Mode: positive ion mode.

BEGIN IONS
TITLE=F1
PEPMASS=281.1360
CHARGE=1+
71.050 1 C4H7O+
99.044 1 C5H7O2+
107.086 1
109.065 1
125.096 1
127.111 1 C8H15O+
139.037 15 C5H8NaO3+
165.089 16 C8H14NaO2+
177.091 1
195.101 1
217.076 1
221.079 1
263.095 1
263.126 1 C13H20NaO4+ (H2O lost)
263.174 1
281.136 100 C13H22NaO5+ precursor
END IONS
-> Ion C13H22NaO5+, likely [M+Na]+ of C13H22O5; structure open. Estimated probability 0.73. Observed at 2.6 min.

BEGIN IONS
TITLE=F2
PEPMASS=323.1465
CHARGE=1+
81.070 1 C6H9+
84.081 1
92.937 1
95.049 1
95.086 1
99.044 1
121.065 1
123.042 1
123.117 1 C9H15+
137.046 2
143.095 1
153.090 1
167.069 1
190.124 1
202.108 1
209.173 1
249.147 1 C13H22NaO3+ (C2H2O3 lost)
261.149 1
305.136 17 C15H22NaO5+ (H2O lost)
305.173 1
305.219 1
323.147 100 C15H24NaO6+ precursor
END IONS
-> Ion C15H24NaO6+, likely [M+Na]+ of C15H24O6; structure open. This scan alone may not settle the call. Estimated probability 0.92. Observed at 2.6 min.
Chance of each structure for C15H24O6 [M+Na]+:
Strobilol C, C=C1COC2(O)CC(C)C3CC(O)C(C)(O)C(O)C3C12O 0.07
CC1(C)CC(=O)C2(OC3C(O)C(C)(O)CCC3C2(C)O)O1 (in silico) 0.06
other 0.87

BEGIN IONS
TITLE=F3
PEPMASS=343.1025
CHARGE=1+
69.034 4 C4H5O+
81.034 12 C5H5O+
85.029 6 C4H5O2+
97.029 2
99.044 2
109.029 6 C6H5O2+
123.044 3
127.039 2
140.047 6
155.070 5 C8H11O3+
173.092 2
181.050 100 C9H9O4+
199.060 4 C9H11O5+
325.092 10 C15H17O8+ (H2O lost)
END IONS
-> [M+H-H2O]+ of C15H20O10; a weak lead is COc1cc(C(=O)OCC2OC(O)C(O)C(O)C2O)cc(OC)c1O or something close to it. Likely class: Tannins. Estimated probability 0.59. Observed at 2.6 min.
Chance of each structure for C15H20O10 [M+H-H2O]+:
COc1cc(C(=O)OCC2OC(O)C(O)C(O)C2O)cc(OC)c1O 0.59
Benzoic acid + 1O, 2MeO, O-Hex, COc1cc(C(=O)OC2OC(CO)C(O)C(O)C2O)cc(OC)c1O 0.05
other 0.36

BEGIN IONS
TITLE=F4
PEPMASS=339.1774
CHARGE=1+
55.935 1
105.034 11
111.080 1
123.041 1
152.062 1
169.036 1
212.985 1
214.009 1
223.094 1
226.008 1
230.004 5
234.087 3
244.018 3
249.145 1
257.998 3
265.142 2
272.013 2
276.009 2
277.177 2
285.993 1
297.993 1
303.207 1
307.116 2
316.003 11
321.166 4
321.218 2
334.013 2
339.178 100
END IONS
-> Best ion formula, uncertain: C16H28NaO6+. This scan alone may not settle the call. Observed at 2.6 min.

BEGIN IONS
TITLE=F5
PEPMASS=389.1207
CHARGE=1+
70.065 4
86.097 5
129.070 3
152.904 3
167.071 4 C9H11O3+
192.039 100 C8H9NaO4+•
227.833 4
277.989 3
305.077 3
389.121 77 C18H22NaO8+ precursor
END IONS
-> Ion C18H22NaO8+, likely [M+Na]+ of C18H22O8; structure open. This scan alone may not settle the call. Estimated probability 0.92. Observed at 2.7 min.
Chance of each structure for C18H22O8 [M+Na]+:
COc1cc(C(O)C(CO)Oc2c(OC)cc(O)cc2OC)ccc1O 0.13
other 0.87

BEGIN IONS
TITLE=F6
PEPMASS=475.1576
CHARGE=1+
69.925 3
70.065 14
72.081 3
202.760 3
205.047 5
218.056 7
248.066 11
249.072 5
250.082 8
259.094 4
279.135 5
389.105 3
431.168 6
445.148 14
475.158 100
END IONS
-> Precursor loses CH2O to 445.148, CO2 to 431.168. Fragments with one fitting formula: 70.065 C4H8N+. Observed at 2.7 min.

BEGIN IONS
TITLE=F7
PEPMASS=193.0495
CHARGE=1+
81.070 6
91.054 3
93.070 4 C7H9+ (C3O4 lost)
94.065 4
95.049 4 C6H7O+ (C4H2O3 lost)
95.086 4
99.080 5
105.070 12 C8H9+ (C2O4 lost)
107.085 9
109.101 5
119.086 6
121.101 3
123.044 4 C7H7O2+ (C3H2O2 lost)
133.065 6
133.101 16
135.080 5
135.117 4
137.096 5
147.117 12
149.023 92 C8H5O3+ (C2H4O lost)
149.059 5 C9H9O2+ (CO2 lost)
151.112 3
161.060 6
165.127 15
175.112 7
175.148 3
176.143 6
193.050 100 C10H9O4+ precursor
END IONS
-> Composition C10H9O4+; not identified further. This scan alone may not settle the call. Estimated probability 0.96. Observed at 2.7 min.
Chance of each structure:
4-[(2-hydroxyethoxy)carbonyl]benzoic acid, O=C(O)c1ccc(C(=O)OCCO)cc1 as [M+H-H2O]+ 0.12
3,4-dihydro-2,5-benzodioxocine-1,6-dione, O=C1OCCOC(=O)c2ccccc21 as [M+H]+ 0.08
3,6-dioxabicyclo[6.3.1]dodeca-1(12),8,10-triene-2,7-dione, O=C1OCCOC(=O)c2cccc1c2 as [M+H]+ 0.06
3,6-dioxabicyclo[6.2.2]dodeca-1(10),8,11-triene-2,7-dione, O=C1OCCOC(=O)c2ccc1cc2 as [M+H]+ 0.04
other 0.70

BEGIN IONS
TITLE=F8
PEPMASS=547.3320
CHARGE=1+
87.044 11 C4H7O2+
89.060 100 C4H9O2+
107.070 4
131.071 2
133.086 53 C6H13O3+
177.112 12 C8H17O4+
END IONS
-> [M+H]+ of C24H50O13; best candidate, uncertain: dodecaethylene glycol, OCCOCCOCCOCCOCCOCCOCCOCCOCCOCCOCCOCCO. Estimated probability 0.60. Observed at 2.7 min.
Chance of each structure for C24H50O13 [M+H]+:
dodecaethylene glycol, OCCOCCOCCOCCOCCOCCOCCOCCOCCOCCOCCOCCO 0.60
other 0.40

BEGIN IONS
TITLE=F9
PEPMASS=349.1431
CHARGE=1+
71.086 16 C5H11+
76.022 60 C2H6NS+
79.054 6 C6H7+
93.070 7 C7H9+
99.044 15 C5H7O2+
99.080 39 C6H11O+
107.086 30 C8H11+
114.001 9 C4H4NOS+
116.016 19 C4H6NOS+
117.070 8 C9H9+
130.050 17 C5H8NO3+
135.080 31 C9H11O+
143.027 7 C5H7N2OS+
144.011 15 C5H6NO2S+
145.061 7 C5H9N2O3+
153.091 39 C9H13O2+
162.022 56 C5H8NO3S+
171.102 13 C9H15O3+
179.048 61
189.033 18
203.074 39 C9H15O3S+
210.095 25 C11H16NOS+
228.106 30 C11H18NO2S+
238.090 7 C12H16NO2S+
256.101 10 C12H18NO3S+ (C2H7NO3 lost)
285.127 14 C13H21N2O3S+ (CH2O2 + H2O lost)
313.122 44 C14H21N2O4S+ (2 H2O lost)
331.132 100 C14H23N2O5S+ (H2O lost)
END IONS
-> Ion C14H25N2O6S+, likely [M+H]+ of C14H24N2O6S; structure open. Estimated probability 0.90. Observed at 2.7 min.
Chance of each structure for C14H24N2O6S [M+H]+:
CCCCCC(=O)C(CC(=O)O)SCC(N)C(=O)NCC(=O)O (in silico) 0.10
other 0.90

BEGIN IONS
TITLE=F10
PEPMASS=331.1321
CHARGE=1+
76.022 27 C2H6NS+
93.070 10 C7H9+
99.044 16 C5H7O2+
107.086 29 C8H11+
116.017 16 C4H6NOS+
117.070 12 C9H9+
135.080 34 C9H11O+
137.060 32 C8H9O2+
145.060 15 C5H9N2O3+
149.060 11 C9H9O2+
151.076 65 C9H11O2+
153.091 22 C9H13O2+
162.022 26 C5H8NO3S+
163.076 10 C10H11O2+
170.117 18 C9H16NO2+
179.048 24
189.033 20 C6H9N2O3S+
189.091 24 C12H13O2+
195.081 12 C6H15N2O3S+
210.095 40 C11H16NOS+
227.107 20 C7H19N2O4S+
228.106 24 C11H18NO2S+
255.102 20 C8H19N2O5S+ (C6H4 lost)
256.101 9
285.125 15
287.129 18
313.122 37 C14H21N2O4S+ (H2O lost)
331.132 100 C14H23N2O5S+ precursor
END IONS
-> Best ion formula, uncertain: C14H23N2O5S+. This ion alone may not settle the call. Estimated probability 0.88. Observed at 2.7 min.

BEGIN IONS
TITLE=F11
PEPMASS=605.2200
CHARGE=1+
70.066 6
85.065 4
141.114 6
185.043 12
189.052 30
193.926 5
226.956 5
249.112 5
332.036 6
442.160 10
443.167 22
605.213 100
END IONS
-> Precursor loses C6H10O5 to 443.167. Fragments with one fitting formula: 141.114 C6H13N4+, 85.065 C5H9O+, 70.066 C4H8N+. Observed at 2.7 min.

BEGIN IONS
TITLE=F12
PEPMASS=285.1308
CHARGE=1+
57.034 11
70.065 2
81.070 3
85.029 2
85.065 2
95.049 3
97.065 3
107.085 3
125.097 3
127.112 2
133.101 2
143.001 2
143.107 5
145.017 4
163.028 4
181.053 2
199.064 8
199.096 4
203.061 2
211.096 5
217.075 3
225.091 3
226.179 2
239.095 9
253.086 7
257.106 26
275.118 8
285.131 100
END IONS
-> Fragments with one fitting formula: 143.107 C8H15O2+, 133.101 C10H13+, 127.112 C8H15O+, 125.097 C8H13O+, 107.085 C8H11+, 97.065 C6H9O+, 95.049 C6H7O+, 85.065 C5H9O+, 85.029 C4H5O2+, 81.070 C6H9+, 70.065 C4H8N+, 57.034 C3H5O+. Observed at 2.8 min.

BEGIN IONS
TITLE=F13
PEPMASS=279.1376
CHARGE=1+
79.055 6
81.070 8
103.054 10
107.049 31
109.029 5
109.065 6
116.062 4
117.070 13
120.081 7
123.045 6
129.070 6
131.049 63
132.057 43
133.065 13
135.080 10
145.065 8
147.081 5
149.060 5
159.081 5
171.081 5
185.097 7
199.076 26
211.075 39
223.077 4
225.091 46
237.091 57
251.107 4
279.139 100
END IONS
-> Candidate ion formulas, none certain: C19H19O2+ 0.87; C11H23N2O4S+ 0.13. If C19H19O2+: main product ions: 251.107 C17H15O2+, 237.091 C16H13O2+, 225.091 C15H13O2+, 211.075 C14H11O2+, 199.076 C13H11O2+, 185.097 C13H13O+, 171.081 C12H11O+, 159.081 C11H11O+, 149.060 C9H9O2+, 147.081 C10H11O+, 145.065 C10H9O+, 135.080 C9H11O+, 133.065 C9H9O+, 131.049 C9H7O+, 129.070 C10H9+, 123.045 C7H7O2+, 117.070 C9H9+, 109.065 C7H9O+, 109.029 C6H5O2+, 107.049 C7H7O+, 103.054 C8H7+, 81.070 C6H9+, 79.055 C6H7+. Precursor loses C3H6 to 237.091, C5H8 to 211.075. Observed at 2.8 min.

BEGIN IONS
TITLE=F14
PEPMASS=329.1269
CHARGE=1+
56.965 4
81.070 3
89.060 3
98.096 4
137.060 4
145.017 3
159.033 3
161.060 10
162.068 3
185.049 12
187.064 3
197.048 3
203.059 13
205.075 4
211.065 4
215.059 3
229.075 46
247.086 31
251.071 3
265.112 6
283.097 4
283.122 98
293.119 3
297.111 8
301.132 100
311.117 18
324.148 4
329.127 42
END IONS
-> Likely metal adduct ion. Estimated probability 0.79. Observed at 2.8 min.

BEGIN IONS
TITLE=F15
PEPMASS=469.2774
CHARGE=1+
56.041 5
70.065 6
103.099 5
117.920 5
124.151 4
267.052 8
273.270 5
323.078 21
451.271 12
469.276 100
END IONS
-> Best ion formula, uncertain: C21H37N6O6+. Observed at 2.8 min.

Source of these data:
Species: Homo sapiens
Acquired on: Q Exactive
Study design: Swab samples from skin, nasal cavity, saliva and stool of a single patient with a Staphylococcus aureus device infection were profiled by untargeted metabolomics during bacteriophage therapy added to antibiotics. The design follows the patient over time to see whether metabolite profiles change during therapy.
This injection: time: day 2; clinical group: Staphylococcus aureus device infection; extract: ethanol-water (1:1); material: skin swab; treatment: bacteriophage therapy with antibiotics; method: C18 reverse phase, positive ESI, Q Exactive
Study: Bacteriophage
